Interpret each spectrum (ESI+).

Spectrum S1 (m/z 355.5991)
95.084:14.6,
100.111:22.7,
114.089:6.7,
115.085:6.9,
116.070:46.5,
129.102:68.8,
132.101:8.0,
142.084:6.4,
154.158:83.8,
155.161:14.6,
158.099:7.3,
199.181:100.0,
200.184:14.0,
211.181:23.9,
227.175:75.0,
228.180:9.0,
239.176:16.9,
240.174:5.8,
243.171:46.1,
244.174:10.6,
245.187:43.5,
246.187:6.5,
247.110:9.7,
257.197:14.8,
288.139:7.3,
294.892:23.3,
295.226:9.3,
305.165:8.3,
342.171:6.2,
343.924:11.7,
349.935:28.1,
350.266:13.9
By mass alone: 154.158 C10H20N+, 116.070 C5H10NO2+, 115.085 C5H11N2O+, 100.111 C6H14N+. Retention 5.9 min.

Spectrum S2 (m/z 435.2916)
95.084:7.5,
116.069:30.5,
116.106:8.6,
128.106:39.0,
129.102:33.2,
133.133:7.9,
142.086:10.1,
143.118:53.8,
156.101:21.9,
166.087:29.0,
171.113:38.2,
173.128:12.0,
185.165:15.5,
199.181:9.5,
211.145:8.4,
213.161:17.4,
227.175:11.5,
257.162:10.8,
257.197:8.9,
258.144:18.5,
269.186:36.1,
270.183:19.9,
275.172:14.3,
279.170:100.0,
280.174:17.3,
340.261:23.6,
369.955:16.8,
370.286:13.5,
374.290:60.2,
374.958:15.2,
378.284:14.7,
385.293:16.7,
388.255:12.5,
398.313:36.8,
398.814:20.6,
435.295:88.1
By mass alone: 133.133 C6H17N2O+, 116.069 C5H10NO2+. Retention 5.9 min.

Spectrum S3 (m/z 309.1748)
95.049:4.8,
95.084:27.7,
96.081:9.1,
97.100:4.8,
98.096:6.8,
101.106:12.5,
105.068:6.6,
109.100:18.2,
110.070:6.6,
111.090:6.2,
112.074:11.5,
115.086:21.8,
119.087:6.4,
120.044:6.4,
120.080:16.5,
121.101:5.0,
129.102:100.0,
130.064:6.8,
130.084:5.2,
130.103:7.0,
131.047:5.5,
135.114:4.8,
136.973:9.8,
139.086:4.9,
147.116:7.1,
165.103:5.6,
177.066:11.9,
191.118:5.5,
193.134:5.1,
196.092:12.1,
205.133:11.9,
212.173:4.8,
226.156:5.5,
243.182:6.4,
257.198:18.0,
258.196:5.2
Tentative composition C16H25N2O4+. (p = 0.72). Retention 5.9 min.
Peak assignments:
  205.133: C12H17N2O+
  193.134: C11H17N2O+
  191.118: C11H15N2O+
  177.066: C9H9N2O2+
  147.116: C11H15+
  139.086: C7H11N2O+
  135.114: C5H15N2O2+
  131.047: C9H7O+
  130.084: C6H12NO2+
  130.064: C9H8N+
  121.101: C9H13+
  120.080: C8H10N+
  120.044: C7H6NO+
  119.087: C9H11+
  115.086: C5H11N2O+
  112.074: C6H10NO+
  111.090: C6H11N2+
  109.100: C8H13+
  105.068: C8H9+
  101.106: C5H13N2+
  98.096: C6H12N+
  97.100: C7H13+
  96.081: C6H10N+
  95.084: C7H11+
  95.049: C6H7O+

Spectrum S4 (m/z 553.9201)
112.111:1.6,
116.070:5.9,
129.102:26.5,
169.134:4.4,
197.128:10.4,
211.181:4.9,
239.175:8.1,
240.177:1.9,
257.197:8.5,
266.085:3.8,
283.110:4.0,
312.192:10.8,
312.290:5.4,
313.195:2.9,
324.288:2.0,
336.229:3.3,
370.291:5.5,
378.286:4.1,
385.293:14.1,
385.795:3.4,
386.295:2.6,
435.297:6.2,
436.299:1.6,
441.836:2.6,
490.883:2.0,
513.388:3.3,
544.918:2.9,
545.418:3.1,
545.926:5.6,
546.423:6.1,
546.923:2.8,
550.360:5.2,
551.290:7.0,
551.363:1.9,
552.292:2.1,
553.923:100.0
By mass alone: 116.070 C5H10NO2+, 112.111 C7H14N+. Retention 6.0 min.

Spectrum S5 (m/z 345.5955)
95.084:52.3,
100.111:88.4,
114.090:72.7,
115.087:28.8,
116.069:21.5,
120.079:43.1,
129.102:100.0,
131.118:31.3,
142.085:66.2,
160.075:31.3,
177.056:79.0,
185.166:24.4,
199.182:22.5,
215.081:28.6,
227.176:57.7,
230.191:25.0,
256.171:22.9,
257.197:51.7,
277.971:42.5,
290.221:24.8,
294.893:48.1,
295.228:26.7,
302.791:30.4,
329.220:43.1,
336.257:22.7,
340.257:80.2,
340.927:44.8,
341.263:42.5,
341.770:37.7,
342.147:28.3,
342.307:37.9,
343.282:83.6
By mass alone: 116.069 C5H10NO2+, 115.087 C5H11N2O+, 100.111 C6H14N+. Retention 6.0 min.

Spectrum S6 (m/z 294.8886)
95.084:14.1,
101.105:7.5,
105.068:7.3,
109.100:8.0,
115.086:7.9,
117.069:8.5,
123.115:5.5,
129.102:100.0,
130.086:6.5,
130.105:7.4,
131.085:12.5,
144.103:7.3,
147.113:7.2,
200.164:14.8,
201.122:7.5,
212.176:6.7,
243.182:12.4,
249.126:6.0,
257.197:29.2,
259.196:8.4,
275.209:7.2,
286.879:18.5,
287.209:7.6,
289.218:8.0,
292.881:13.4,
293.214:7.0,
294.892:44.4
No annotation. Retention 6.0 min.

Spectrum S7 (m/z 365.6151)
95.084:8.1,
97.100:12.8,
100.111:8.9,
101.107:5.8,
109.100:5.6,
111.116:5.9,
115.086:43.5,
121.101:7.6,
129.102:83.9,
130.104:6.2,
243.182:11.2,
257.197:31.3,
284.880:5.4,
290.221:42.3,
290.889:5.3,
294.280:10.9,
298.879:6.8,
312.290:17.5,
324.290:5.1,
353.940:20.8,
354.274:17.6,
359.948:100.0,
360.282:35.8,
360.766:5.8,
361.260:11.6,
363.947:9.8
By mass alone: 115.086 C5H11N2O+, 111.116 C8H15+, 101.107 C5H13N2+, 100.111 C6H14N+, 97.100 C7H13+. Retention 6.1 min.

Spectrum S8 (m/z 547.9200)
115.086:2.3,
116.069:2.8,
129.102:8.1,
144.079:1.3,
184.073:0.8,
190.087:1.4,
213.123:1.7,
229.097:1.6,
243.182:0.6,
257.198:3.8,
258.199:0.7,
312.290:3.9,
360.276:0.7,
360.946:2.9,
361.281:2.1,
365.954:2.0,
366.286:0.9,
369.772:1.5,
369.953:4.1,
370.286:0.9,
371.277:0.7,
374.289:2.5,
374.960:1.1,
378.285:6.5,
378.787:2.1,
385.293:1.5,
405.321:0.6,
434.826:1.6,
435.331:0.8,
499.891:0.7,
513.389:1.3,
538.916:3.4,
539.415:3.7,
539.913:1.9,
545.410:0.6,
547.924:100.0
By mass alone: 116.069 C5H10NO2+, 115.086 C5H11N2O+. Retention 6.1 min.

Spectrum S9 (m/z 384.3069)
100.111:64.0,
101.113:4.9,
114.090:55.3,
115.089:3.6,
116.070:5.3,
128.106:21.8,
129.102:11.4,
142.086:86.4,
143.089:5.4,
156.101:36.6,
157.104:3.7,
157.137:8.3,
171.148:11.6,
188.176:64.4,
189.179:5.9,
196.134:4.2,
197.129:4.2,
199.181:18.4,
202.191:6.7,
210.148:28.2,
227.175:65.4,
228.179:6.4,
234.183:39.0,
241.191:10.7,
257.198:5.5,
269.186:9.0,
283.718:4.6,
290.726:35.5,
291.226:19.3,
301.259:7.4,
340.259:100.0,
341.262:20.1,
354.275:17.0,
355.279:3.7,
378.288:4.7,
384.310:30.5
By mass alone: 116.070 C5H10NO2+, 100.111 C6H14N+. Retention 6.1 min.

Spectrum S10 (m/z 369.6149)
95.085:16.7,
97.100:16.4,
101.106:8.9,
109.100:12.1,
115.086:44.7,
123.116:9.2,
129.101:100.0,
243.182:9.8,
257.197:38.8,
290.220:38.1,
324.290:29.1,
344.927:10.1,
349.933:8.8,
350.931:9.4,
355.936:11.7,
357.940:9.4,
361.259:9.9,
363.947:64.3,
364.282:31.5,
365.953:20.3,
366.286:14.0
By mass alone: 115.086 C5H11N2O+, 101.106 C5H13N2+, 97.100 C7H13+. Retention 6.1 min.

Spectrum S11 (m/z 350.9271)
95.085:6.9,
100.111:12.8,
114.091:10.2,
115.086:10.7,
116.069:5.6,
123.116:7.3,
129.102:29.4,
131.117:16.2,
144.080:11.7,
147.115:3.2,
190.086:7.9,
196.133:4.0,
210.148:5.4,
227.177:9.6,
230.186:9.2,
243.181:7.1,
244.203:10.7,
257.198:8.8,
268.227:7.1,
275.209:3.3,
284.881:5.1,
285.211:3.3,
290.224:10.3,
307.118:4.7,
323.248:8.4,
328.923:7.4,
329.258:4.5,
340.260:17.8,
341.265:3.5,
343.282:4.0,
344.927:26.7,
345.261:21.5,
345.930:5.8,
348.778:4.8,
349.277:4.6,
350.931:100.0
By mass alone: 116.069 C5H10NO2+, 115.086 C5H11N2O+, 100.111 C6H14N+. Retention 6.1 min.

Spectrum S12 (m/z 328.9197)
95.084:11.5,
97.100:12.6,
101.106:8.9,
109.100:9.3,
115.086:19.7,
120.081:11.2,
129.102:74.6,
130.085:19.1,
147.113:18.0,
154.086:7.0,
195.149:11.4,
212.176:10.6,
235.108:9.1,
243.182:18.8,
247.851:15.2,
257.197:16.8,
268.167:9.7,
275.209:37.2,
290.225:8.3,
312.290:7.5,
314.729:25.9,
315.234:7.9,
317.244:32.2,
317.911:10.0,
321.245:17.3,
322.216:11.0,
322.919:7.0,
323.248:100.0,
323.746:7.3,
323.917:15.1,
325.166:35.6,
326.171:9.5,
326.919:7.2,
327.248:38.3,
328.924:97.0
By mass alone: 115.086 C5H11N2O+, 101.106 C5H13N2+, 97.100 C7H13+. Retention 6.2 min.

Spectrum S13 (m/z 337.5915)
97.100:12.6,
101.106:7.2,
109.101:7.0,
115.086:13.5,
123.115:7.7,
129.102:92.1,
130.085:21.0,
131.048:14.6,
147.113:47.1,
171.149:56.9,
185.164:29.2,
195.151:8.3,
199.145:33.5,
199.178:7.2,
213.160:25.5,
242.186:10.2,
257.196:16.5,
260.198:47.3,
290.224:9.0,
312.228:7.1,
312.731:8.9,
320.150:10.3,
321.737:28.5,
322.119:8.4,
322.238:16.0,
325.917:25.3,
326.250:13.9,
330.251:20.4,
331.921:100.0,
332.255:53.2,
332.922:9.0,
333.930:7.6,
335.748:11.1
By mass alone: 115.086 C5H11N2O+, 101.106 C5H13N2+, 97.100 C7H13+. Retention 6.2 min.

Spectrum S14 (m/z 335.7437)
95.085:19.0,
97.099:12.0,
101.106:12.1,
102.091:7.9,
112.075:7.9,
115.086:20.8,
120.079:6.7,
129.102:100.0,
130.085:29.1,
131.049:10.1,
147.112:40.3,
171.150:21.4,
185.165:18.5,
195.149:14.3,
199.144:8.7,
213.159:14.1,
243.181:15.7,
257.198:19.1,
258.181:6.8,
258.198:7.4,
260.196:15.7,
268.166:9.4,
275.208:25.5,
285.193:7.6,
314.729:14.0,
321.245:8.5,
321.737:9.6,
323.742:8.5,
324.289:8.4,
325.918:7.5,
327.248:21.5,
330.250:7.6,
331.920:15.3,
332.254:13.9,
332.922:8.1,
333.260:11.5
By mass alone: 115.086 C5H11N2O+, 101.106 C5H13N2+, 97.099 C7H13+. Retention 6.2 min.

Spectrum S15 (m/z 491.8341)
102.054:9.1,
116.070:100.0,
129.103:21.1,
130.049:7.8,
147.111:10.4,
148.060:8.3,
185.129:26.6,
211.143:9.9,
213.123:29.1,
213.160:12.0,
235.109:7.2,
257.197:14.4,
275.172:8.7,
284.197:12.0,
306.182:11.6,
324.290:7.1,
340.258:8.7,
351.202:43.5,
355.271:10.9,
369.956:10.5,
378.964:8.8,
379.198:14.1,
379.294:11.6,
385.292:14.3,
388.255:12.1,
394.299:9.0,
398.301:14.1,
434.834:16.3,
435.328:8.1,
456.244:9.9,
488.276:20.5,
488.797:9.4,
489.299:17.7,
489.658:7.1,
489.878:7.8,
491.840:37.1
By mass alone: 116.070 C5H10NO2+, 102.054 C4H8NO2+. Retention 6.2 min.

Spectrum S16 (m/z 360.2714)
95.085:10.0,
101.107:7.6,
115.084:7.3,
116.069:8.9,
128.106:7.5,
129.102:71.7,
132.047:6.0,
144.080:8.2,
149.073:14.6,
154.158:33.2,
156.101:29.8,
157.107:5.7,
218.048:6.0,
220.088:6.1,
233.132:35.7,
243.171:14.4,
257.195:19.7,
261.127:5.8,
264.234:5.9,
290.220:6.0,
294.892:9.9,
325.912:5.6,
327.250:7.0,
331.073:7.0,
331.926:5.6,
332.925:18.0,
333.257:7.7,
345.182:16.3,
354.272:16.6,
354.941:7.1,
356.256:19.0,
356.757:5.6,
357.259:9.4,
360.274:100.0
By mass alone: 154.158 C10H20N+, 116.069 C5H10NO2+, 101.107 C5H13N2+. Retention 6.2 min.

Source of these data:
Organism: Photorhabdus or Xenorhabdus
Instrument: impact
Preparation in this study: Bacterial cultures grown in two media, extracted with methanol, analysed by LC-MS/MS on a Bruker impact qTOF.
Extract: methanol
Material: bacterial culture extract
Method: Bruker impact qTOF LC-MS/MS
Project: PhotoXeno Thai screen
Keywords: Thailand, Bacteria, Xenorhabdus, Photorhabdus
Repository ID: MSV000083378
